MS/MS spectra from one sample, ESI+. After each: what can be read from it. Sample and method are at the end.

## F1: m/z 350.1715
1) 223.1083 : 100 <C11H15N2O3+>
2) 72.0811 : 57 <C4H10N+>
3) 86.0966 : 39 <C5H12N+>
4) 70.0656 : 37 <C4H8N+>
5) 136.0759 : 35 <C8H10NO+>
6) 237.1348 : 33
7) 110.0714 : 25 <C5H8N3+>
8) 173.1288 : 21 <C8H17N2O2+>
9) 84.0809 : 17 <C5H10N+>
10) 229.0975 : 16 <C13H13N2O2+>
11) 251.1031 : 15 <C12H15N2O4+>
12) 166.0619 : 15 <C7H8N3O2+>
13) 188.0712 : 13 <C11H10NO2+>
14) 60.0449 : 12 <C2H6NO+>
15) 156.0809 : 12 <C11H10N+>
16) 129.1024 : 12
17) 146.0603 : 11 <C9H8NO+>
18) 178.0865 : 11 <C10H12NO2+>
Best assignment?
Ion C17H24N3O5+, likely [M+H]+ of C17H23N3O5; structure open. This scan alone may not settle the call. It comes off at 43 s.
Candidates for C17H23N3O5 [M+H]+, with the chance of each: Pro-Tyr-Ala, CC(NC(=O)C(Cc1ccc(O)cc1)NC(=O)C1CCCN1)C(=O)O, p=0.47 | other, p=0.53

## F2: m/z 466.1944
1) 177.1025 : 100 <C10H13N2O+>
2) 205.0976 : 66 <C11H13N2O2+>
3) 120.0810 : 62 <C8H10N+>
4) 129.1023 : 39
5) 134.0450 : 33 <C4H8NO4+>
6) 129.0659 : 26 <C5H9N2O2+>
7) 191.0664 : 25 <C6H11N2O5+>
8) 262.1030 : 20 <C9H16N3O6+>
9) 240.1347 : 16 <C11H18N3O3+>
10) 276.1346 : 13 <C14H18N3O3+>
11) 70.0656 : 11 <C4H8N+>
12) 84.0810 : 9 <C5H10N+>
13) 101.0711 : 7 <C4H9N2O+>
14) 84.0447 : 6 <C4H6NO+>
15) 147.0771 : 5 <C5H11N2O3+>
16) 102.0554 : 5 <C4H8NO2+>
17) 136.0764 : 4 <C8H10NO+>
18) 72.0812 : 3
Which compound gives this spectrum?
Tentatively CC(NC(=O)C(Cc1ccccc1)NC(=O)CN)C(=O)NCC(=O)NC(CC(=O)O)C(=O)O or a related isomer (C20H27N5O8, [M+H]+). Likely class: Polypeptides. It comes off at 47 s.
Candidates for C20H27N5O8 [M+H]+, with the chance of each: CC(NC(=O)C(Cc1ccccc1)NC(=O)CN)C(=O)NCC(=O)NC(CC(=O)O)C(=O)O, p=0.61 | other, p=0.39

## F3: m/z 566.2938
1) 110.0714 : 100 <C5H8N3+>
2) 237.1351 : 96 <C11H17N4O2+>
3) 166.0615 : 51 <C7H8N3O2+>
4) 220.1084 : 27 <C11H14N3O2+>
5) 251.1511 : 26 <C12H19N4O2+>
6) 350.2203 : 25 <C17H28N5O3+>
7) 209.1398 : 24 <C10H17N4O+>
8) 223.1561 : 13 <C11H19N4O+>
9) 70.0656 : 7 <C4H8N+>
10) 164.1184 : 6 <C9H14N3+>
11) 138.0662 : 5 <C6H8N3O+>
12) 238.1381 : 5
13) 72.0811 : 5 <C4H10N+>
14) 86.0968 : 5 <C5H12N+>
15) 84.0451 : 4 <C4H6NO+>
16) 396.2238 : 4 <C18H30N5O5+>
17) 277.1548 : 4 <C15H21N2O3+>
18) 413.9788 : 4
Which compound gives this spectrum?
Tentative composition C25H40N7O8+. It comes off at 46 s.

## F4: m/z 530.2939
1) 157.1339 : 100 <C8H17N2O+>
2) 186.0876 : 92 <C7H12N3O3+>
3) 185.1287 : 78 <C9H17N2O2+>
4) 86.0966 : 75 <C5H12N+>
5) 158.0927 : 36 <C6H12N3O2+>
6) 257.1250 : 32 <C10H17N4O4+>
7) 141.0660 : 27 <C6H9N2O2+>
8) 283.1406 : 17 <C12H19N4O4+>
9) 370.2084 : 17 <C16H28N5O5+>
10) 311.1345 : 17 <C13H19N4O5+>
11) 256.1660 : 17 <C12H22N3O3+>
12) 441.2466 : 17 <C19H33N6O6+>
13) 212.1033 : 17 <C9H14N3O3+>
14) 275.1357 : 17 <C10H19N4O5+>
15) 325.1878 : 14 <C15H25N4O4+>
16) 169.0609 : 14 <C7H9N2O3+>
17) 161.0922 : 14 <C6H13N2O3+>
18) 70.0655 : 13 <C4H8N+>
Which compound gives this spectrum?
Ion C22H40N7O8+, likely [M+H]+ of C22H39N7O8; structure open. This scan alone may not settle the call. It comes off at 44 s.

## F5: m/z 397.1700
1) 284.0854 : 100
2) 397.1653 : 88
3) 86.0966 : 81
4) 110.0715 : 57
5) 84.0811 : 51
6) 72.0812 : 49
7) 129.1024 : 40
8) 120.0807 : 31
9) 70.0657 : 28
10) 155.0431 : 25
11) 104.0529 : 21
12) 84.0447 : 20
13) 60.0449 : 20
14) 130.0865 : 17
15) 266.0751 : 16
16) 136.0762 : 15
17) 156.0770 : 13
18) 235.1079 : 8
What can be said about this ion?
Small ions: 156.0770 C6H10N3O2+, 136.0762 C8H10NO+, 130.0865 C6H12NO2+, 120.0807 C8H10N+, 110.0715 C5H8N3+, 86.0966 C5H12N+, 84.0811 C5H10N+, 84.0447 C4H6NO+, 72.0812 C4H10N+, 70.0657 C4H8N+, 60.0449 C2H6NO+. It comes off at 44 s.

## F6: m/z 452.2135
1) 120.0810 : 100 <C8H10N+>
2) 136.0760 : 31 <C8H10NO+>
3) 145.0976 : 26 <C6H13N2O2+>
4) 133.0611 : 25 <C4H9N2O3+>
5) 280.1293 : 25 <C13H18N3O4+>
6) 173.0927 : 23 <C7H13N2O3+>
7) 72.0811 : 17 <C4H10N+>
8) 237.1352 : 15 <C11H17N4O2+>
9) 110.0715 : 15 <C5H8N3+>
10) 70.0655 : 13 <C4H8N+>
11) 86.0969 : 12 <C5H12N+>
12) 263.1034 : 10 <C13H15N2O4+>
13) 84.0811 : 10 <C5H10N+>
14) 84.0447 : 9 <C4H6NO+>
15) 166.0611 : 8 <C7H8N3O2+>
16) 101.0712 : 7 <C4H9N2O+>
17) 129.1027 : 7
18) 249.1610 : 7 <C14H21N2O2+>
What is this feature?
Tentative composition C20H30N5O7+. This ion alone may not settle the call. It comes off at 42 s.

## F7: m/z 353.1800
1) 353.1804 : 100 <C14H26N4NaO5+ (precursor)>
2) 240.0956 : 77 <C8H15N3NaO4+>
3) 86.0966 : 61 <C5H12N+>
4) 120.0811 : 36 <C8H10N+>
5) 110.0714 : 32 <C5H8N3+>
6) 84.0810 : 29 <C5H10N+>
7) 70.0655 : 29 <C4H8N+>
8) 72.0812 : 28 <C4H10N+>
9) 136.0759 : 28 <C8H10NO+>
10) 84.0447 : 22 <C4H6NO+>
11) 129.1025 : 21
12) 104.0529 : 17
13) 169.0584 : 15 <C5H10N2NaO3+>
14) 56.0499 : 14 <C3H6N+>
15) 254.1120 : 14 <C9H17N3NaO4+>
16) 251.1500 : 12 <C12H19N4O2+>
17) 282.1432 : 11 <C11H21N3NaO4+>
18) 142.0478 : 10 <C4H9NNaO3+>
What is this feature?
Ion C14H26N4NaO5+, likely [M+Na]+ of C14H26N4O5; structure open. This ion alone may not settle the call. It comes off at 43 s.

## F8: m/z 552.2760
1) 552.2761 : 100 <C22H39N7NaO8+ (precursor)>
2) 481.2396 : 30
3) 410.2019 : 23
4) 393.1750 : 12
5) 364.1957 : 12
6) 435.2311 : 12
7) 347.1686 : 9
8) 321.1909 : 7
9) 392.1915 : 7 <C16H27N5NaO5+>
10) 295.1744 : 6
11) 110.0715 : 6 <C5H8N3+>
12) 296.1591 : 5
13) 482.2429 : 5
14) 84.0813 : 5 <C5H10N+>
15) 155.0428 : 3 <C4H8N2NaO3+>
16) 86.0965 : 3 <C5H12N+>
17) 70.0656 : 3 <C4H8N+>
18) 209.0541 : 2
Best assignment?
Ion C22H39N7NaO8+, likely [M+Na]+ of C22H39N7O8; structure open. This ion alone may not settle the call. It comes off at 44 s.

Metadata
Organism or sample type: Mus musculus
Acquired on: Q Exactive
Extract: methanol-water (1:1)
Method: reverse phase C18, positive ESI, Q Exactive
Material: colon
Data set: ABX 3D Mouse Plates 1-16
Keywords: 3DMouse
